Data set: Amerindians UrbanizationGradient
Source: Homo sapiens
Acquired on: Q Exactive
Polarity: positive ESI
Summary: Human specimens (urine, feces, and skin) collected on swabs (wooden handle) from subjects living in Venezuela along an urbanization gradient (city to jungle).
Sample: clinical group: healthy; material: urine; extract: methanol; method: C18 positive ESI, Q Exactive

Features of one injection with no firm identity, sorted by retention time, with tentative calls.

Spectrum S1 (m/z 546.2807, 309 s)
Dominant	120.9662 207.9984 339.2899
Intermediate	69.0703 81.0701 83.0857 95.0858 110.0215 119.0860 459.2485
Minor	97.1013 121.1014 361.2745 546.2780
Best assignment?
Probably LPS 18:1, C24H46NO9P, as [M+Na]+.
Peaks:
  m/z 69.0703 C5H9+
  m/z 81.0701 C6H9+
  m/z 83.0857 C6H11+
  m/z 95.0858 C7H11+
  m/z 110.0215 C3H5NNaO2+
  m/z 119.0860 C9H11+
  m/z 207.9984 C3H8NNaO6P+
  m/z 339.2899 C21H39O3+
  m/z 459.2485 C21H41NaO7P+ (loss of C3H5NO2)
  m/z 546.2780 C24H46NNaO9P+ (precursor)

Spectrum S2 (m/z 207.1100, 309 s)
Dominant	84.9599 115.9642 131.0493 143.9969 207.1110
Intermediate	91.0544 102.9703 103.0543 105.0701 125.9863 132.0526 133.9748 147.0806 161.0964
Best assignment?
Best ion formula, uncertain: C9H16N2NaO2+. This ion alone may not settle the call. Some main peaks are unassigned, so the spectrum may be mixed.

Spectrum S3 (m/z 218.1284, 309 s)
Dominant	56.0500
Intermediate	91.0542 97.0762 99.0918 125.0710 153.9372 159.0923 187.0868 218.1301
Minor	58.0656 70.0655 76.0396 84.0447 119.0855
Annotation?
Likely Noramidopyrine, CNc1c(C)n(C)n(-c2ccccc2)c1=O (C12H15N3O, [M+H]+). Class: Azoles.
Peaks:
  m/z 56.0500 C3H6N+
  m/z 91.0542 C7H7+
  m/z 97.0762 C5H9N2+
  m/z 99.0918 C5H11N2+
  m/z 125.0710 C6H9N2O+ (loss of C6H7N)
  m/z 159.0923 C10H11N2+ (loss of C2H5NO)
  m/z 187.0868 C11H11N2O+ (loss of CH5N)
  m/z 218.1301 C12H16N3O+ (precursor)
Possible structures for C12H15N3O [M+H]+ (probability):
  Noramidopyrine, CNc1c(C)n(C)n(-c2ccccc2)c1=O (0.89)
  none of these (0.11)

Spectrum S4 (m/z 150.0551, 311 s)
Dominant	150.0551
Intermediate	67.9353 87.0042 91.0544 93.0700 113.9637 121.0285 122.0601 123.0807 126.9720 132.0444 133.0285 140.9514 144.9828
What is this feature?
Composition C8H8NO2+; not identified further.

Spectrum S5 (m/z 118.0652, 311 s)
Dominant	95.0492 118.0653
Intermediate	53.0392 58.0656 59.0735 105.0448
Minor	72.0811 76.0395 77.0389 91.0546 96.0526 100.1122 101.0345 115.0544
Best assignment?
Best ion formula, uncertain: C8H8N+.

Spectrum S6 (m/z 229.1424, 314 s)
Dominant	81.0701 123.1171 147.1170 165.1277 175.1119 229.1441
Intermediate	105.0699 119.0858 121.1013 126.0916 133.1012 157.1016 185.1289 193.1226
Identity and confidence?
Neutral losses: 3 H2O to 175.1119. Small ions: 165.1277 C11H17O+, 123.1171 C9H15+, 121.1013 C9H13+, 81.0701 C6H9+. No confident formula. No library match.

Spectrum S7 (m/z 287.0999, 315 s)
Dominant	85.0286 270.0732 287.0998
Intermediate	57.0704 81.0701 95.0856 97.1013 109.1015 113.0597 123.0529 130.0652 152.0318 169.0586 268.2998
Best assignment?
Likely Phenylacetylglutamine, NC(=O)CCC(NC(=O)Cc1ccccc1)C(=O)O or a close isomer (C13H16N2O4, [M+Na]+). A better scan would help confirm this.
Peaks:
  m/z 57.0704 C4H9+
  m/z 81.0701 C6H9+
  m/z 85.0286 C4H5O2+
  m/z 95.0856 C7H11+
  m/z 97.1013 C7H13+
  m/z 109.1015 C8H13+
  m/z 113.0597 C6H9O2+
  m/z 123.0529 C4H8N2NaO+
  m/z 130.0652 C9H8N+
  m/z 152.0318 C5H7NNaO3+
  m/z 169.0586 C5H10N2NaO3+
  m/z 270.0732 C13H13NNaO4+ (loss of NH3)
  m/z 287.0998 C13H16N2NaO4+ (precursor)
Possible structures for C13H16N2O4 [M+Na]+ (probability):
  Phenylacetylglutamine, NC(=O)CCC(NC(=O)Cc1ccccc1)C(=O)O (0.41)
  none of these (0.59)

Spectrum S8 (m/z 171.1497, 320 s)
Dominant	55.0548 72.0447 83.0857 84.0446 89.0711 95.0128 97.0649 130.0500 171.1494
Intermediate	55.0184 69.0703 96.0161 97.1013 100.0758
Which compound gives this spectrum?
Ion C9H19N2O+, likely [M+H]+ of C9H18N2O; structure open. A better scan would help confirm this.
Peaks:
  m/z 55.0184 C3H3O+
  m/z 55.0548 C4H7+
  m/z 69.0703 C5H9+
  m/z 72.0447 C3H6NO+ (loss of C6H13N)
  m/z 83.0857 C6H11+ (loss of C3H8N2O)
  m/z 84.0446 C4H6NO+ (loss of C5H13N)
  m/z 89.0711 C3H9N2O+ (loss of C6H10)
  m/z 97.0649 C6H9O+ (loss of C3H10N2)
  m/z 97.1013 C7H13+ (loss of C2H6N2O)
  m/z 100.0758 C5H10NO+ (loss of C4H9N)
  m/z 171.1494 C9H19N2O+ (precursor)

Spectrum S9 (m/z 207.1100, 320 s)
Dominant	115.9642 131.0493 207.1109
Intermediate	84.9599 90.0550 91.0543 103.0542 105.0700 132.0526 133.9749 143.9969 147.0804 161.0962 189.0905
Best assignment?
Small ions: 90.0550 C3H8NO2+. No confident formula. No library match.

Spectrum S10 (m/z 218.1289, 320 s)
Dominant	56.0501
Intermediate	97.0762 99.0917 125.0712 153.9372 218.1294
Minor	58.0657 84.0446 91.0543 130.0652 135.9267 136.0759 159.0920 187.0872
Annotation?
Likely Noramidopyrine, CNc1c(C)n(C)n(-c2ccccc2)c1=O (C12H15N3O, [M+H]+). Class: Azoles.
Peaks:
  m/z 56.0501 C3H6N+
  m/z 58.0657 C3H8N+
  m/z 97.0762 C5H9N2+
  m/z 99.0917 C5H11N2+
  m/z 125.0712 C6H9N2O+ (loss of C6H7N)
  m/z 159.0920 C10H11N2+ (loss of C2H5NO)
  m/z 187.0872 C11H11N2O+ (loss of CH5N)
  m/z 218.1294 C12H16N3O+ (precursor)
Possible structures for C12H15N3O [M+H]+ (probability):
  Noramidopyrine, CNc1c(C)n(C)n(-c2ccccc2)c1=O (0.89)
  none of these (0.11)

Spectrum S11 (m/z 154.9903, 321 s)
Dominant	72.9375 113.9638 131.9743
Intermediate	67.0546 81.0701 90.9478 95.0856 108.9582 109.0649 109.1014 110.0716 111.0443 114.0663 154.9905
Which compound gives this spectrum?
Reads as inorganic or metal-containing ion.

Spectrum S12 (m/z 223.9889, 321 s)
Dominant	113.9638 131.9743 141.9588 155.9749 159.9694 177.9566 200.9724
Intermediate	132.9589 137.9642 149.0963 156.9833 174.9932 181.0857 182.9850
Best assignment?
Reads as inorganic or metal-containing ion.

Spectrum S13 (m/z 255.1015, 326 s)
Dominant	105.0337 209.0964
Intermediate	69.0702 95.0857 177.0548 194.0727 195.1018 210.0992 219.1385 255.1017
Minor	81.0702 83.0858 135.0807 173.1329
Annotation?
Likely Ketoprofen, CC(C(=O)O)c1cccc(C(=O)c2ccccc2)c1 (C16H14O3, [M+H]+). Class: Benzene and substituted derivatives.
Peaks:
  m/z 69.0702 C5H9+
  m/z 81.0702 C6H9+
  m/z 105.0337 C7H5O+ benzoyl
  m/z 177.0548 C10H9O3+ from *C(=O)c1cccc(C(C)C(=O)O)c1
  m/z 209.0964 C15H13O+ (loss of CH2O2)
  m/z 255.1017 C16H15O3+ (precursor)
Possible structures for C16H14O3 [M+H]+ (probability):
  Ketoprofen, CC(C(=O)O)c1cccc(C(=O)c2ccccc2)c1 (0.72)
  none of these (0.28)

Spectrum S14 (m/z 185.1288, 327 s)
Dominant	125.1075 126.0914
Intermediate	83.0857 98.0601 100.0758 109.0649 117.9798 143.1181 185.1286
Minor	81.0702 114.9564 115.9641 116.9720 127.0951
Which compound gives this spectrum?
[M+H]+ of C9H16N2O2; best candidate, uncertain: N-[3-(2-oxopyrrolidin-1-yl)propyl]acetamide, CC(=O)NCCCN1CCCC1=O.
Peaks:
  m/z 83.0857 C6H11+
  m/z 98.0601 C5H8NO+ (loss of C4H9NO)
  m/z 100.0758 C5H10NO+ (loss of C4H7NO)
  m/z 109.0649 C7H9O+ (loss of C2H8N2O)
  m/z 125.1075 C7H13N2+ (loss of C2H4O2)
  m/z 126.0914 C7H12NO+ (loss of C2H5NO)
  m/z 143.1181 C7H15N2O+ (loss of C2H2O)
  m/z 185.1286 C9H17N2O2+ (precursor)
Possible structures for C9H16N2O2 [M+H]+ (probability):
  N-[3-(2-oxopyrrolidin-1-yl)propyl]acetamide, CC(=O)NCCCN1CCCC1=O (0.66)
  none of these (0.34)

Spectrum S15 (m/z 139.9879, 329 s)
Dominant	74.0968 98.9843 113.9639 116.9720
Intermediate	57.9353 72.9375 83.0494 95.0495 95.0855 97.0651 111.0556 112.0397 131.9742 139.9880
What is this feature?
Reads as inorganic or metal-containing ion. A better scan would help confirm this.
